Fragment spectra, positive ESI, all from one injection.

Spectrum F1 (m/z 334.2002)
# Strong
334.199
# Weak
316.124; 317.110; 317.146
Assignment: Tentative composition C19H28NO4+. Observed at 188 s.

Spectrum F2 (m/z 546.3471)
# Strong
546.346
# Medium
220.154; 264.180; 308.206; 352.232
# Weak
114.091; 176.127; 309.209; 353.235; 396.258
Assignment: Likely formula C24H51NO12 ([M+H]+, ion C24H52NO12+). (p = 0.73). Observed at 188 s.
Candidates for C24H51NO12 [M+H]+, with the chance of each: OCCOCCOCCOCCOCCOCCNCCOCCOCCOCCOCCOCCO: 0.10; OCCOCCOCCOCCNCCOCCOCCOCCOCCOCCOCCOCCO: 0.08; OCCOCCOCCOCCOCCNCCOCCOCCOCCOCCOCCOCCO: 0.05; something else: 0.77
Peak formulas, by exact mass: 114.091: C6H12NO+; 176.127: C8H18NO3+; 220.154: C10H22NO4+; 264.180: C12H26NO5+; 308.206: C14H30NO6+; 352.232: C16H34NO7+; 396.258: C18H38NO8+; 546.346: C24H52NO12+ precursor

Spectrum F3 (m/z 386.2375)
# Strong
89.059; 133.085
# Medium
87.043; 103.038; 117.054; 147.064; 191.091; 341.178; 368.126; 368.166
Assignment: Likely formula C16H32O9 ([M+NH4]+, ion C16H36NO9+). (p = 0.81). Observed at 189 s.
Peak formulas, by exact mass: 87.043: C4H7O2+; 89.059: C4H9O2+; 103.038: C4H7O3+; 117.054: C5H9O3+; 133.085: C6H13O3+; 147.064: C6H11O4+; 191.091: C8H15O5+; 341.178: C14H29O9+

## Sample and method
Source given for the study: environmental samples
Instrument: LTQ Orbitrap Elite
Material: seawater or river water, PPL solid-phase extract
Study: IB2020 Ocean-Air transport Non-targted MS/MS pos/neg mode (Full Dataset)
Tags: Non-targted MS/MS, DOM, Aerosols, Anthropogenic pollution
